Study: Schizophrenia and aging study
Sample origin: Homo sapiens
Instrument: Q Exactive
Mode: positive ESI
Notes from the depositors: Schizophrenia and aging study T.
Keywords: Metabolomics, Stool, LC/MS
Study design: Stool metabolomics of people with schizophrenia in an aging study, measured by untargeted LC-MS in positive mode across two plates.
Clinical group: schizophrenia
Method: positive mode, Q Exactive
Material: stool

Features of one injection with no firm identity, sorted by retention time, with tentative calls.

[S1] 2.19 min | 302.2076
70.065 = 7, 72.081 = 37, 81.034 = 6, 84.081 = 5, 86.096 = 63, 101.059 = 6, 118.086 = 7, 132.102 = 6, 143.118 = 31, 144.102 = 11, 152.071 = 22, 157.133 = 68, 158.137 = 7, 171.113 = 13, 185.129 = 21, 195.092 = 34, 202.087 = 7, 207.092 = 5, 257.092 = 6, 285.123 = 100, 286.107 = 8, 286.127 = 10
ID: Likely formula C14H27N3O4 ([M+H]+, ion C14H28N3O4+). (p = 0.93).
Peaks:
70.065: C4H8N+
72.081: C4H10N+
81.034: C5H5O+
84.081: C5H10N+
86.096: C5H12N+
101.059: C5H9O2+
118.086: C5H12NO2+
132.102: C6H14NO2+
143.118: C7H15N2O+
144.102: C7H14NO2+
152.071: C8H10NO2+
157.133: C8H17N2O+
171.113: C8H15N2O2+
185.129: C9H17N2O2+

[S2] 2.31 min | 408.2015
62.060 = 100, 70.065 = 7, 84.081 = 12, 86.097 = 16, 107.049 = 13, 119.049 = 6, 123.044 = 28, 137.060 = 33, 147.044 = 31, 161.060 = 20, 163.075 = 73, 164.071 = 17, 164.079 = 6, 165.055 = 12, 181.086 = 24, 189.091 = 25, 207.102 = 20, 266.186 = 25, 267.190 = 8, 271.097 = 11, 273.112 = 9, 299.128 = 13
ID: Likely formula C21H29NO7 ([M+H]+, ion C21H30NO7+). (p = 0.84).
Peaks:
62.060: C2H8NO+
70.065: C4H8N+
84.081: C5H10N+
86.097: C5H12N+
107.049: C7H7O+
119.049: C8H7O+
123.044: C7H7O2+
137.060: C8H9O2+
147.044: C9H7O2+
161.060: C10H9O2+
163.075: C10H11O2+
164.071: C9H10NO2+
165.055: C9H9O3+
181.086: C10H13O3+
189.091: C12H13O2+
207.102: C12H15O3+
273.112: C16H17O4+
299.128: C18H19O4+

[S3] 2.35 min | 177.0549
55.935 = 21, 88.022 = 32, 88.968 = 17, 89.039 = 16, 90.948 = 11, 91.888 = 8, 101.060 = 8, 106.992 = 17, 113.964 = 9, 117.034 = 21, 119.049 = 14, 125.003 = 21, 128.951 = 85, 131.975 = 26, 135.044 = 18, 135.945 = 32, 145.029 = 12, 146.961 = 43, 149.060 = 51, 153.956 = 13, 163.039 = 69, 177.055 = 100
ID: [M+H-H2O]+ of C10H10O4; best candidate, uncertain: IsoFerulic acid, COc1ccc(C=CC(=O)O)cc1O.

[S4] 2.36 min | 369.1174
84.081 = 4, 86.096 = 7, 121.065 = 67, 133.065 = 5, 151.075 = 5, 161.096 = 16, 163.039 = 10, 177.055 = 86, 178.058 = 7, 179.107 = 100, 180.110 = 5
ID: Likely formula C17H20O9 ([M+H]+, ion C17H21O9+). (p = 0.83).
Peaks:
121.065: C8H9O+
133.065: C9H9O+
151.075: C9H11O2+
161.096: C11H13O+
163.039: C9H7O3+
177.055: C10H9O3+
179.107: C11H15O2+

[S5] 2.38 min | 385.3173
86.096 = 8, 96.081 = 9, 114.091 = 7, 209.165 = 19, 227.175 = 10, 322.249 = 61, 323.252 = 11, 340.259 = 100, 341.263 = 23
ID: Neutral losses: C2H7N to 340.259. By mass alone: 114.091 C6H12NO+, 96.081 C6H10N+, 86.096 C5H12N+. Tentative formulas, best first: C20H41N4O3+ (score 0.33, explains 74%). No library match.

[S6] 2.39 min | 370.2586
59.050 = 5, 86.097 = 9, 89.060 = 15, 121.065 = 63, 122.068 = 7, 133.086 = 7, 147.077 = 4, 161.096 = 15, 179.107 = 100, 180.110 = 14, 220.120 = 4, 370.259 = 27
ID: Ion formula probably C20H36NO5+. (p = 0.62).
Peaks:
59.050: C3H7O+
86.097: C5H12N+
121.065: C8H9O+
161.096: C11H13O+
179.107: C11H15O2+
370.259: C20H36NO5+ precursor

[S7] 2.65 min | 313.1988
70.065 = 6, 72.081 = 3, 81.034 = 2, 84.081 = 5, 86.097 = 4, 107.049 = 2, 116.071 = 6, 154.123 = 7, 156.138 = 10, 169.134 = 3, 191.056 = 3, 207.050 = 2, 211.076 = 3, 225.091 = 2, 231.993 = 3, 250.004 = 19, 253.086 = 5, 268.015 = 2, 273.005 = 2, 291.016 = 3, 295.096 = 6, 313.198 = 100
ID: By mass alone: 169.134 C9H17N2O+, 156.138 C9H18NO+, 154.123 C9H16NO+, 107.049 C7H7O+, 86.097 C5H12N+, 84.081 C5H10N+, 81.034 C5H5O+, 72.081 C4H10N+, 70.065 C4H8N+. Possible markers: 86.097 (leucine or isoleucine immonium), 84.081 (lysine or pipecolate immonium), 70.065 (proline immonium). No confident formula. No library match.

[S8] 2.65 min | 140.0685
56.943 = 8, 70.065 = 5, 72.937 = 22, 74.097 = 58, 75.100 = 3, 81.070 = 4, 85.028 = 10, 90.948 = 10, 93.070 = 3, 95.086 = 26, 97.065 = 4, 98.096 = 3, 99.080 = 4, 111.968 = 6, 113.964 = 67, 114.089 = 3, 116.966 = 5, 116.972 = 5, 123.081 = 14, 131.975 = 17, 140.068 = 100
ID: Ion formula probably C5H11NNaO2+. This spectrum alone may not be enough to confirm it. Some main peaks are unassigned, so the spectrum may be mixed.

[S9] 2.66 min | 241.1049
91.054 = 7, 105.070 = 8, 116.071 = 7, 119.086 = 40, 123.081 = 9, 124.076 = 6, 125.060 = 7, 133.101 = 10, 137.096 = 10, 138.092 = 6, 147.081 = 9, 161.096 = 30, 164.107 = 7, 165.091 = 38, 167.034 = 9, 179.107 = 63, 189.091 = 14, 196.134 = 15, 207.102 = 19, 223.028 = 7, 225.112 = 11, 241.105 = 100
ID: By mass alone: 164.107 C10H14NO+, 138.092 C8H12NO+, 124.076 C7H10NO+, 116.071 C5H10NO2+, 105.070 C8H9+, 91.054 C7H7+. No confident formula. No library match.

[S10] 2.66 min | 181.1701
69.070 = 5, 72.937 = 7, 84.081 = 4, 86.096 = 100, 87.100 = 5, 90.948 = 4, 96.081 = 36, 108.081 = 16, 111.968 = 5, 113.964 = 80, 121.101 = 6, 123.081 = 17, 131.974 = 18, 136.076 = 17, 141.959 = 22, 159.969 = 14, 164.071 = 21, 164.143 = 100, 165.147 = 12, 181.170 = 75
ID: Likely formula C11H20N2 ([M+H]+, ion C11H21N2+). (p = 0.83).
Peaks:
69.070: C5H9+
84.081: C5H10N+ (C6H11N lost)
86.096: C5H12N+ (C6H9N lost)
96.081: C6H10N+ (C5H11N lost)
108.081: C7H10N+ (C4H11N lost)
121.101: C9H13+ (C2H8N2 lost)
164.143: C11H18N+ (NH3 lost)
181.170: C11H21N2+ precursor

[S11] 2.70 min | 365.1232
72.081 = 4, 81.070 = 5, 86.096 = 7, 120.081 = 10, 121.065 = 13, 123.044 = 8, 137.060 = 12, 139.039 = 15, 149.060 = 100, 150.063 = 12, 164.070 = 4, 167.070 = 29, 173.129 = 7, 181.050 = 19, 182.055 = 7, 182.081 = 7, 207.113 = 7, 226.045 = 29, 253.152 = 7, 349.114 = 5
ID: Ion formula probably C18H21O8+. (p = 0.70).
Peaks:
81.070: C6H9+
121.065: C8H9O+
123.044: C7H7O2+
137.060: C8H9O2+
139.039: C7H7O3+
149.060: C9H9O2+
167.070: C9H11O3+
181.050: C9H9O4+

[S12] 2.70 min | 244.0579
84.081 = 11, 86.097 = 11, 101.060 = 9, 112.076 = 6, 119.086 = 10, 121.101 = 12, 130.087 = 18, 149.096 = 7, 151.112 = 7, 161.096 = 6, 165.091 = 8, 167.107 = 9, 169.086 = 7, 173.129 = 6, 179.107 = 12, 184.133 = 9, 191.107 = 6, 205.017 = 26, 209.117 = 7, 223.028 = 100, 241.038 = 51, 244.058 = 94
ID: Ion formula C11H11NNaO4+; adduct and structure open. This ion alone may not settle the call. Some main peaks are unassigned, so the spectrum may be mixed.

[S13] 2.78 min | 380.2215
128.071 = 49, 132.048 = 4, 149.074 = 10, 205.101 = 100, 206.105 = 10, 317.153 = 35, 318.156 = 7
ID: Tentative formulas, best first: C24H30NO3+ (score 0.67, explains 62%); C16H34N3O5S+ (score 0.25, explains 89%). Top candidate: [M+H]+ of C24H29NO3. Under C24H30NO3+: fragments: 317.153 C22H21O2+, 205.101 C16H13+, 128.071 C6H10NO2+. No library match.

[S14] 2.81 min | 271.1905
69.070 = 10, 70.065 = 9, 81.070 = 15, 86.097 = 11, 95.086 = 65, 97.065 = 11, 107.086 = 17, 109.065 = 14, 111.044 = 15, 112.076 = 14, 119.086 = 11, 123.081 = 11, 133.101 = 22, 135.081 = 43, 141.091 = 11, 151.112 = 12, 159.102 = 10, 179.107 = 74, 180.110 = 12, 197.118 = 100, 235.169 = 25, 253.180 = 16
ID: Neutral losses: H2O to 253.180, 2 H2O to 235.169. By mass alone: 159.102 C8H15O3+, 151.112 C10H15O+, 141.091 C8H13O2+, 123.081 C8H11O+, 111.044 C6H7O2+, 109.065 C7H9O+, 107.086 C8H11+, 97.065 C6H9O+, 95.086 C7H11+, 86.097 C5H12N+, 81.070 C6H9+, 70.065 C4H8N+, 69.070 C5H9+. No confident formula. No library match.

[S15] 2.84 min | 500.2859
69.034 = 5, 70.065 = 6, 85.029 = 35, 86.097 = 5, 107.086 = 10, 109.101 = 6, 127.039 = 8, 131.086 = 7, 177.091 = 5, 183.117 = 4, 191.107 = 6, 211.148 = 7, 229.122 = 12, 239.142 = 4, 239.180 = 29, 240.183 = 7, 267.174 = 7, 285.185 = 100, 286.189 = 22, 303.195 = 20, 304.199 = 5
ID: Likely formula C25H38O9 ([M+NH4]+, ion C25H42NO9+).
